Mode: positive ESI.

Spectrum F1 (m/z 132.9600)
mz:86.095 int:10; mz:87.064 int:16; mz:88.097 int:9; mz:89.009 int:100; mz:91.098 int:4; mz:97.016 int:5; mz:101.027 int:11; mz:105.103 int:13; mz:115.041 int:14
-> Reads as inorganic or metal-containing ion. This scan alone may not settle the call. Confidence 0.78. Retention 78 s.

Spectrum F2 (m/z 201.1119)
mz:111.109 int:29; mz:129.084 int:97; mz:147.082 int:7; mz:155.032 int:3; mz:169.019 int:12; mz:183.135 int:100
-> Best ion formula, uncertain: C10H17O4+. This scan alone may not settle the call. Some main peaks are unassigned, so the spectrum may be mixed. Retention 78 s.

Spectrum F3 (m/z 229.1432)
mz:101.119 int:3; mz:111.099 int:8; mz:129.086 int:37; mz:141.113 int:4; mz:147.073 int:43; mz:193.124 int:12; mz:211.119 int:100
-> Best ion formula, uncertain: C12H21O4+. This scan alone may not settle the call. Some main peaks are unassigned, so the spectrum may be mixed. Retention 78 s.

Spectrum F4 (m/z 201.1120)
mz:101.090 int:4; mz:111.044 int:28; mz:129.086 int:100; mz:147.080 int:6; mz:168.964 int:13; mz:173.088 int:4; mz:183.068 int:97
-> Best ion formula, uncertain: C10H17O4+. This scan alone may not settle the call. Some main peaks are unassigned, so the spectrum may be mixed. Retention 79 s.

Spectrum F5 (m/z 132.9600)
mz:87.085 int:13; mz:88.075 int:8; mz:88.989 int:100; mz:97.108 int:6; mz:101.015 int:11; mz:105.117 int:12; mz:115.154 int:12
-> Reads as inorganic or metal-containing ion. This scan alone may not settle the call. Confidence 0.78. Retention 79 s.

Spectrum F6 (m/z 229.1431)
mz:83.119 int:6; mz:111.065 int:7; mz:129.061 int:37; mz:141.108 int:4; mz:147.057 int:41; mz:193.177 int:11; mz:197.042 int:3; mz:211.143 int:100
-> Best ion formula, uncertain: C12H21O4+. This scan alone may not settle the call. Some main peaks are unassigned, so the spectrum may be mixed. Retention 80 s.

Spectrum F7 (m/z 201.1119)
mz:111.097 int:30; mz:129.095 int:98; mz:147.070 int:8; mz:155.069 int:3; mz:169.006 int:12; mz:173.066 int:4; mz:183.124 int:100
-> Best ion formula, uncertain: C10H17O4+. This scan alone may not settle the call. Some main peaks are unassigned, so the spectrum may be mixed. Retention 80 s.

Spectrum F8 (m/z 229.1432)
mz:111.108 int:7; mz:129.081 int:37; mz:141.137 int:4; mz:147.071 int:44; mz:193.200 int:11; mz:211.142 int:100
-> Best ion formula, uncertain: C12H21O4+. This scan alone may not settle the call. Some main peaks are unassigned, so the spectrum may be mixed. Retention 81 s.

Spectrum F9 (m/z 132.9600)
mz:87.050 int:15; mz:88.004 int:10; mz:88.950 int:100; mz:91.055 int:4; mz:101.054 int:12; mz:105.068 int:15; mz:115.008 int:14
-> Reads as inorganic or metal-containing ion. This scan alone may not settle the call. Confidence 0.78. Retention 81 s.

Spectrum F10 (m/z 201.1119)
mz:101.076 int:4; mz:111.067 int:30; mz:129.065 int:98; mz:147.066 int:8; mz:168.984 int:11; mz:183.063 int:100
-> Best ion formula, uncertain: C10H17O4+. This scan alone may not settle the call. Some main peaks are unassigned, so the spectrum may be mixed. Retention 81 s.

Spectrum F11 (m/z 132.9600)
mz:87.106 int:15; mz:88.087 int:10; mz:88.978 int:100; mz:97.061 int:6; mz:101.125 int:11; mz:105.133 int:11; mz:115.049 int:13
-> Reads as inorganic or metal-containing ion. This scan alone may not settle the call. Confidence 0.78. Retention 82 s.

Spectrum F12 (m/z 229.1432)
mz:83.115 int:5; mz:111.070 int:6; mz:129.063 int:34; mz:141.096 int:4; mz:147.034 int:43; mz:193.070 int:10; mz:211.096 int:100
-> Best ion formula, uncertain: C12H21O4+. This scan alone may not settle the call. Some main peaks are unassigned, so the spectrum may be mixed. Retention 83 s.

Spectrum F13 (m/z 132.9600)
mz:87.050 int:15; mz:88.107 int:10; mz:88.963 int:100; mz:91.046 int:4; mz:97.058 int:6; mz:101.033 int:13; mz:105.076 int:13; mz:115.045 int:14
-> Reads as inorganic or metal-containing ion. This scan alone may not settle the call. Confidence 0.78. Retention 83 s.

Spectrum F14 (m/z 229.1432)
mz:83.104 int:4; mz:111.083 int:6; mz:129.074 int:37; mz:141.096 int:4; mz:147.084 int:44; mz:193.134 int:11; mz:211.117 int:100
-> Composition C12H21O4+; not identified further. This scan alone may not settle the call. Some main peaks are unassigned, so the spectrum may be mixed. Retention 84 s.

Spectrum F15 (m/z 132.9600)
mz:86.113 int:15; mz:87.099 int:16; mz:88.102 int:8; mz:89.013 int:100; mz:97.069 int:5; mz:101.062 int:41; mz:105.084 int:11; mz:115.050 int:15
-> Reads as inorganic or metal-containing ion. This scan alone may not settle the call. Confidence 0.78. Retention 85 s.

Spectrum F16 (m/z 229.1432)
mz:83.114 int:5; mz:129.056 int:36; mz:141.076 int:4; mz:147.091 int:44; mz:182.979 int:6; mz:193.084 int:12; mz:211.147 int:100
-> Best ion formula, uncertain: C12H21O4+. This scan alone may not settle the call. Some main peaks are unassigned, so the spectrum may be mixed. Retention 85 s.

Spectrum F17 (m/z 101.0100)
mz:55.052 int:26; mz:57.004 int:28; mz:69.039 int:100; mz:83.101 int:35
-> Reads as inorganic or metal-containing ion. This scan alone may not settle the call. Confidence 0.78. Retention 88 s.

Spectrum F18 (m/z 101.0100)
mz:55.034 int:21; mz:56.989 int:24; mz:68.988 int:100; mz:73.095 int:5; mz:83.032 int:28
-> Reads as inorganic or metal-containing ion. This scan alone may not settle the call. Confidence 0.78. Retention 89 s.

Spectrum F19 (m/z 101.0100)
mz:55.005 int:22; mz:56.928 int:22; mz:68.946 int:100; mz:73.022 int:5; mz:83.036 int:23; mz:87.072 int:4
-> Reads as inorganic or metal-containing ion. This scan alone may not settle the call. Confidence 0.78. Retention 90 s.

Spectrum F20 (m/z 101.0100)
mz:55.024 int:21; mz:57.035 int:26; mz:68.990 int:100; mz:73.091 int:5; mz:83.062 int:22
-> Reads as inorganic or metal-containing ion. This scan alone may not settle the call. Confidence 0.78. Retention 91 s.

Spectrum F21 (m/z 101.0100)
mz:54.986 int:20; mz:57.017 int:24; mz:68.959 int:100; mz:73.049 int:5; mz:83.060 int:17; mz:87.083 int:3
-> Reads as inorganic or metal-containing ion. Confidence 0.80. Retention 92 s.

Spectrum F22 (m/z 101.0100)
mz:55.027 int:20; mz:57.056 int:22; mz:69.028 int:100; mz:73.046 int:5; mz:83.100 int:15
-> Reads as inorganic or metal-containing ion. This scan alone may not settle the call. Confidence 0.69. Retention 92 s.

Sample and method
Organism: Homo sapiens
Instrument: LTQ Orbitrap Velos (Thermo Scientific)
Run details: material: maternal plasma
Study: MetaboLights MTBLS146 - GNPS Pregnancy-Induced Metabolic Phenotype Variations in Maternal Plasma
Keywords: Homo sapiens
